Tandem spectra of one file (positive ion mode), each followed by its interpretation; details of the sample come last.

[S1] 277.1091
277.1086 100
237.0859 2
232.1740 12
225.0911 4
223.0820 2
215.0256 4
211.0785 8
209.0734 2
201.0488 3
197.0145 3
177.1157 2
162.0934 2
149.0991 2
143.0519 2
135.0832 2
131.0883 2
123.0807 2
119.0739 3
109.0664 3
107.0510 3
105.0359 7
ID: Best ion formula, uncertain: C15H17O5+. A better scan would help confirm this. tR 3.9 min.

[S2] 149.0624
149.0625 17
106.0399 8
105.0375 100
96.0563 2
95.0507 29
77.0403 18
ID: Candidate ion formulas, none certain: C6H13O2S+ 0.73. tR 4.1 min.

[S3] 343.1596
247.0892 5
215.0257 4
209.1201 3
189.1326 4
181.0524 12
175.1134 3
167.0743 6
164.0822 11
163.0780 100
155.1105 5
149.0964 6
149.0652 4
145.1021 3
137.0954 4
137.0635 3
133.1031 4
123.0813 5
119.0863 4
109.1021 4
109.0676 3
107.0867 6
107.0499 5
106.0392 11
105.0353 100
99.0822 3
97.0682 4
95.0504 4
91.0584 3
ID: Best ion formula, uncertain: C18H20FN4O2+. A better scan would help confirm this. Estimated probability 0.69. tR 4.2 min.

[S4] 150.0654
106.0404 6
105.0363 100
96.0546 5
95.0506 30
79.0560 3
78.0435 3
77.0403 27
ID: Best ion formula, uncertain: C7H8N3O+. A better scan would help confirm this. Some main peaks are unassigned, so the spectrum may be mixed. tR 3.2 min.

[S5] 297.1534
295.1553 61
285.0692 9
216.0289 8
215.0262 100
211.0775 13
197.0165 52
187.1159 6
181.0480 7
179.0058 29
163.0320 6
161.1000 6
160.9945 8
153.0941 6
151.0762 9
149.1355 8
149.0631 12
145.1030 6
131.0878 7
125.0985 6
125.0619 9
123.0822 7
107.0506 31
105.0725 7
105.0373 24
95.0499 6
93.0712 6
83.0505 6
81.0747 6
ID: Likely metal adduct ion. A better scan would help confirm this. Estimated probability 0.59. tR 3.9 min.

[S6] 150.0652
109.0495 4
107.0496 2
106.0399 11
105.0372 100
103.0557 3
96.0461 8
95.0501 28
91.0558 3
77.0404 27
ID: Ion C7H8N3O+, likely [M+H]+ of C7H7N3O; structure open. Some main peaks are unassigned, so the spectrum may be mixed. tR 3.2 min.

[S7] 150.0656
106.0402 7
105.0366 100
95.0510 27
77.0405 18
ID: Best ion formula, uncertain: C7H8N3O+. A better scan would help confirm this. Some main peaks are unassigned, so the spectrum may be mixed. tR 3.7 min.

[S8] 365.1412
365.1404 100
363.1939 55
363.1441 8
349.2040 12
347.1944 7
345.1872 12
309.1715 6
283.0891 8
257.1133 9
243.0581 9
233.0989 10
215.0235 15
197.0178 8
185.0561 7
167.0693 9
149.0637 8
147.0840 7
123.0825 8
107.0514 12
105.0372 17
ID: Neutral losses: C5H8O4 to 233.0989. Small ions: 123.0825 C8H11O+. tR 3.6 min.

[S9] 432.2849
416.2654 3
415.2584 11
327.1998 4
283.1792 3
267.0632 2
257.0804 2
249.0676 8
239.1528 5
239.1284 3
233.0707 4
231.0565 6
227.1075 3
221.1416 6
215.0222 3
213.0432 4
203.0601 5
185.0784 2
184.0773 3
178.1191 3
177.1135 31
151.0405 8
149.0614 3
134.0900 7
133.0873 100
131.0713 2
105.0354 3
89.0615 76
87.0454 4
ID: [M+NH4]+ of C18H38O10, probably Nonaethylene glycol, OCCOCCOCCOCCOCCOCCOCCOCCOCCO. Likely class: Organooxygen compounds. Estimated probability 0.85. tR 3.0 min.
Structure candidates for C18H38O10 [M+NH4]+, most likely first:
- Nonaethylene glycol, OCCOCCOCCOCCOCCOCCOCCOCCOCCO (0.85)
- something else (0.15)

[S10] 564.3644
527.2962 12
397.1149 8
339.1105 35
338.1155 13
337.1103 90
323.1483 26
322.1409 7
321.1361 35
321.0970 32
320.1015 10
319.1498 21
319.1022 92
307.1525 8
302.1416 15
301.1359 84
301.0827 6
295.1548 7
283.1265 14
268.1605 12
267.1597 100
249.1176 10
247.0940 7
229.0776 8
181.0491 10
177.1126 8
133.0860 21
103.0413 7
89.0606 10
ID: Best ion formula, uncertain: C24H54NO13+. tR 3.3 min.

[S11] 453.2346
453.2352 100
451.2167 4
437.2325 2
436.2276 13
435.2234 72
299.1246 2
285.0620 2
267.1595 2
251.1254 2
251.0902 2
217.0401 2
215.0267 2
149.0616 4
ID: Ion C19H34N4NaO7+, likely [M+Na]+ of C19H34N4O7; structure open. Another ion of the same compound would help confirm this. Estimated probability 0.80. tR 2.9 min.

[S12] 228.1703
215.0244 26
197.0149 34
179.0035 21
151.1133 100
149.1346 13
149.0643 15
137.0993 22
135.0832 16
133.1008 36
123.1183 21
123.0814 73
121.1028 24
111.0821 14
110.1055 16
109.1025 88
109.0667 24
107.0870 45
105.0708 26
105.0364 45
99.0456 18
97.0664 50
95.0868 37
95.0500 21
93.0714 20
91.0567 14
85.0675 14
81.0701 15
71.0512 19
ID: The ion is C13H23O3+. What was isolated is the M+1 isotope of that ion. Estimated probability 0.91. tR 3.4 min.

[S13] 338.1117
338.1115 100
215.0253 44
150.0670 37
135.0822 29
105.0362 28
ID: Best ion formula, uncertain: C18H18NaO5+. What was isolated is the M+1 isotope of that ion. tR 3.1 min.

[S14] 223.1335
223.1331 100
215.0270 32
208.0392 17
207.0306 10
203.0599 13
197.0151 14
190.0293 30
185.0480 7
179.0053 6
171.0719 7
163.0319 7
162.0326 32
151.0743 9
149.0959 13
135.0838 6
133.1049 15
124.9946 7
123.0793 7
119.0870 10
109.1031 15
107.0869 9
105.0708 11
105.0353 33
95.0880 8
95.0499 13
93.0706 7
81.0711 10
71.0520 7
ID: Best ion formula, uncertain: C13H19O3+. A better scan would help confirm this. tR 3.4 min.

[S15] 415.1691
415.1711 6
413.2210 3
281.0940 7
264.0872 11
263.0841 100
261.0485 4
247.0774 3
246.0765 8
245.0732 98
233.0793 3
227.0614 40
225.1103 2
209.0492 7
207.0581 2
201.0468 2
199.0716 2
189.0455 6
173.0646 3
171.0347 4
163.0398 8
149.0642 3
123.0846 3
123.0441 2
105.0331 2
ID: Candidate ion formulas, none certain: C22H27N2O4S+ 0.50. tR 3.6 min.

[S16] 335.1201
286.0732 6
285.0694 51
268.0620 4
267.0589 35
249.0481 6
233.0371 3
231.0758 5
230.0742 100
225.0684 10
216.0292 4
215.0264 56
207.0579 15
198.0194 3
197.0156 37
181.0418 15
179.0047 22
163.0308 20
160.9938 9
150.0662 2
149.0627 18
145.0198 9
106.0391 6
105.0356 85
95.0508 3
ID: Candidate ion formulas, none certain: C17H17F2N2O3+ 0.08. Neutral losses: C5H8 to 267.0589. tR 3.7 min.

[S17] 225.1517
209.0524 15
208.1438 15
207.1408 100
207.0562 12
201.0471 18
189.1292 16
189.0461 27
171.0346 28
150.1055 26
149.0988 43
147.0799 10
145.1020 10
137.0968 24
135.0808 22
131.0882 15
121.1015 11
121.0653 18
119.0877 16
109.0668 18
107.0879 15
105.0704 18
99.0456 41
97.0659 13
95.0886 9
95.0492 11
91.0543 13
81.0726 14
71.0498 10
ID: The ion is C13H21O3+. A better scan would help confirm this. tR 3.5 min.

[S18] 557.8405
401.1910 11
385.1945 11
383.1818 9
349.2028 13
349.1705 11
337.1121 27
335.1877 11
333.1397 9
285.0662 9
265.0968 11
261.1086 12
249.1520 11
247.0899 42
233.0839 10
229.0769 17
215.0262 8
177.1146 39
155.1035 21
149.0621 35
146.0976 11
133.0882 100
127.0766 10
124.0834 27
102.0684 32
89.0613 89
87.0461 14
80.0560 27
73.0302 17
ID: Small ions: 89.0613 C4H9O2+, 87.0461 C4H7O2+, 73.0302 C3H5O2+. Commonly read as 89.0613 (polyethylene glycol unit), though other structures fit. tR 4.0 min.

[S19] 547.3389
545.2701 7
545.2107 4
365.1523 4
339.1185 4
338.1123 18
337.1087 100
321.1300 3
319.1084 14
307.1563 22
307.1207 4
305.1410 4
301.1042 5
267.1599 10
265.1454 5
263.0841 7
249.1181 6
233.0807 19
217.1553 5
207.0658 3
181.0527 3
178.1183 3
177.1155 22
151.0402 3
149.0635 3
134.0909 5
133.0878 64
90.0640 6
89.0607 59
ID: Best ion formula, uncertain: C24H51O13+. A better scan would help confirm this. Some main peaks are unassigned, so the spectrum may be mixed. tR 3.3 min.

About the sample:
Organism or sample type: Homo sapiens
Acquired on: maXis
Preparation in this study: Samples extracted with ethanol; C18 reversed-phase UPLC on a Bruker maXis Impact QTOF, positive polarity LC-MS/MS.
Clinical group: healthy late preterm infant
Method: C18 RP-UPLC maXis Impact positive mode
Material: oral cavity swab
